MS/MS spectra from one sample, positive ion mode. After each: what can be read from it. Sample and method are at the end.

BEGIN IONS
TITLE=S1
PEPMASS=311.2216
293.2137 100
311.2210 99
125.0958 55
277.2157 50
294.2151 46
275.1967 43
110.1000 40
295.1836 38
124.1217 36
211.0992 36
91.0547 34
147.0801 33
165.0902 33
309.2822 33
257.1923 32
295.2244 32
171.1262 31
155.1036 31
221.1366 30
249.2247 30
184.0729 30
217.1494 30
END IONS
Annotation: Likely formula C18H30O4 ([M+H]+, ion C18H31O4+). Some main peaks are unassigned, so the spectrum may be mixed. Retention 4.5 min.

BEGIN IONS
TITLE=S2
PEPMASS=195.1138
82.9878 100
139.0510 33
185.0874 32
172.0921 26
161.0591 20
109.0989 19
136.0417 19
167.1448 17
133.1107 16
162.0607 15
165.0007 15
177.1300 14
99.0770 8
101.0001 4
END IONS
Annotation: Best ion formula, uncertain: C8H20O3P+. The call may need more than this one scan. Retention 4.5 min.

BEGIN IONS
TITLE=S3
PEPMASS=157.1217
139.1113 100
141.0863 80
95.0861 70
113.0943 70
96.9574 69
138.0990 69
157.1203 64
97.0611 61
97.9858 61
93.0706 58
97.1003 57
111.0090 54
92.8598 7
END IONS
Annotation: Best ion formula, uncertain: C9H17O2+. Some main peaks are unassigned, so the spectrum may be mixed. Retention 4.6 min.

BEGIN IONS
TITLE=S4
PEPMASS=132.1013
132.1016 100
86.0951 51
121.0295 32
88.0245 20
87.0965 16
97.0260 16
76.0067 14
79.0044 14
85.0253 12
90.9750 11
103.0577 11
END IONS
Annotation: Best ion formula, uncertain: C6H14NO2+. Retention 4.6 min.

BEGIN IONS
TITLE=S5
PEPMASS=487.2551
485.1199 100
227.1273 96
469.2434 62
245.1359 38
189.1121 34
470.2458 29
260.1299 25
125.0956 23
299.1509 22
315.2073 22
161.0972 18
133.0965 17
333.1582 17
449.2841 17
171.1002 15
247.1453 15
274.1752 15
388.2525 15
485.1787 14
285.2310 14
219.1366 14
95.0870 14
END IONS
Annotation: Losses from the precursor: H2O to 469.2434. Fragments with one fitting formula: 133.0965 C5H13N2O2+. No formula scored well. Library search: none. Retention 4.7 min.

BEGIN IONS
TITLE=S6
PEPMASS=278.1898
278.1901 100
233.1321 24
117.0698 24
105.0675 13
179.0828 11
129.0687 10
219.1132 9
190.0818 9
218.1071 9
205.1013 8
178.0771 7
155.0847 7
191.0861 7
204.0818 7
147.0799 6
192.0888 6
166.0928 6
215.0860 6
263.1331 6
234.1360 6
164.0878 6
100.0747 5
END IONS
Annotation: The ion is C20H24N+. Retention 4.7 min.

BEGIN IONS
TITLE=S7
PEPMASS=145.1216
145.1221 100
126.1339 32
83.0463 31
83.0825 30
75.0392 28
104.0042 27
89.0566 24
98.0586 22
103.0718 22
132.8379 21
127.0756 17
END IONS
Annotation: The ion is C8H17O2+. This scan alone may not settle the call. Some main peaks are unassigned, so the spectrum may be mixed. Retention 4.7 min.

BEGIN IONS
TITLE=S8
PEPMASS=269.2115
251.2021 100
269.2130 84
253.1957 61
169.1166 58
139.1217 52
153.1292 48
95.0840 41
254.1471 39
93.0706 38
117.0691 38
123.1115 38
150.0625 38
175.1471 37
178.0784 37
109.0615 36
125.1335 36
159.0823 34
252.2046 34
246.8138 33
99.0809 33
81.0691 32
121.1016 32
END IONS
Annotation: Fragments with one fitting formula: 121.1016 C9H13+, 99.0809 C6H11O+, 81.0691 C6H9+. No formula scored well. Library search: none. Retention 4.7 min.

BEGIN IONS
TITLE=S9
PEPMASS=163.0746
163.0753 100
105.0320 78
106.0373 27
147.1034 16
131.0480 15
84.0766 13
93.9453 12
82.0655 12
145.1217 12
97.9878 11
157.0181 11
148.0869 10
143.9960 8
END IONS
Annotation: The ion is C10H11O2+. This scan alone may not settle the call. Some main peaks are unassigned, so the spectrum may be mixed. Retention 4.7 min.

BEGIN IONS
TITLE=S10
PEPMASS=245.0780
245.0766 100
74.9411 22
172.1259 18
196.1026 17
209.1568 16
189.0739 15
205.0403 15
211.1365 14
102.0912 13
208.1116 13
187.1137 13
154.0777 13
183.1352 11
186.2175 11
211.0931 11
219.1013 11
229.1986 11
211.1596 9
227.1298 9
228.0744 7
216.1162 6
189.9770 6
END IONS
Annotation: Best ion formula, uncertain: C12H14NaO4+. This scan alone may not settle the call. Some main peaks are unassigned, so the spectrum may be mixed. Retention 4.8 min.

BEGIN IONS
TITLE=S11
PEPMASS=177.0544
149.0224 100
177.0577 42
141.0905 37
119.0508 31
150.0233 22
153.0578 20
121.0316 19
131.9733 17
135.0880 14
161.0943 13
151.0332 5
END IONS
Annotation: The ion is C10H9O3+. This scan alone may not settle the call. Retention 4.8 min.

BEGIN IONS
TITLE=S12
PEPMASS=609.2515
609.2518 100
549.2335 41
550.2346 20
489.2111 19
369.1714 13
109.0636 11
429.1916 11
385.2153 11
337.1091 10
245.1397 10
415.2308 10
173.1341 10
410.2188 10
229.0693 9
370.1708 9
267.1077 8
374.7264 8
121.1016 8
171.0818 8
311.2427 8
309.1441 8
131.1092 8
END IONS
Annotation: Best ion formula, uncertain: C28H42NaO13+. This scan alone may not settle the call. Estimated probability 0.74. Retention 4.8 min.
Assigned peaks: 609.2518 = precursor; 549.2335 = C28H37O11+ loss of H5NaO2; 489.2111 = C26H33O9+ loss of C2H9NaO4; 385.2153 = C27H29O2+; 337.1091 = C11H22NaO10+; 309.1441 = C18H22NaO3+; 267.1077 = C10H19O8+; 229.0693 = C10H13O6+; 121.1016 = C9H13+; 109.0636 = C7H9O+

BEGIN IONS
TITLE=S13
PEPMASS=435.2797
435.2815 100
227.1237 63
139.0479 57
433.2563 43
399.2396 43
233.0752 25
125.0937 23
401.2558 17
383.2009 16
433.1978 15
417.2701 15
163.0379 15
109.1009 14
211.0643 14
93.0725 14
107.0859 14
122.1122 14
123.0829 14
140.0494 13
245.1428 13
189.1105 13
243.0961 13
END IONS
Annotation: Fragments with one fitting formula: 109.1009 C8H13+, 107.0859 C8H11+. No formula scored well. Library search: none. Retention 4.8 min.

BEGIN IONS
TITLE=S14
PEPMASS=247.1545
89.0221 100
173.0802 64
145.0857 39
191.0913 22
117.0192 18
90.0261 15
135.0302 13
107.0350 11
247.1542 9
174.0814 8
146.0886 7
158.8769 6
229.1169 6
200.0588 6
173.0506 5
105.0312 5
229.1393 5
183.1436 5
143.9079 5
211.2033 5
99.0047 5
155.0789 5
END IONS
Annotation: The ion is C12H23O5+. This scan alone may not settle the call. Estimated probability 0.92. Retention 4.9 min.
Assigned peaks: 247.1542 = precursor; 191.0913 = C8H15O5+ loss of C4H8; 173.0802 = C8H13O4+ loss of C4H10O; 145.0857 = C7H13O3+ loss of C5H10O2; 89.0221 = C3H5O3+ loss of C9H18O2
Structure candidates for C12H22O5 [M+H]+, most likely first: butyl 2-(2-butoxy-2-oxoethoxy)acetate, CCCCOC(=O)COCC(=O)OCCCC 0.16; dibutyl (s)-malate, CCCCOC(=O)CC(O)C(=O)OCCCC 0.04; none of these 0.80

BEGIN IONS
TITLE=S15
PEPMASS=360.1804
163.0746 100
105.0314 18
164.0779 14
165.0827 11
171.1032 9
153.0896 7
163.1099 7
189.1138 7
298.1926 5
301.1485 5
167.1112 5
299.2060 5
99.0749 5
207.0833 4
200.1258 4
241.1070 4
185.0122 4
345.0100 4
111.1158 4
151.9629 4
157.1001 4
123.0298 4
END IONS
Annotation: Best ion formula, uncertain: C20H26NO5+. Estimated probability 0.78. Retention 4.9 min.
Assigned peaks: 241.1070 = C12H17O5+ loss of C8H9N; 163.0746 = C10H11O2+ loss of C10H15NO3; 153.0896 = C9H13O2+

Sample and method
Organism: Homo sapiens
Acquired on: maXis
Preparation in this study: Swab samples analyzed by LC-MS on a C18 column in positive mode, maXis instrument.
Method: C18 column, positive mode, maXis
Material: skin swab, foot
Project: Surferbiome London
Keywords: surferbiome, american gut
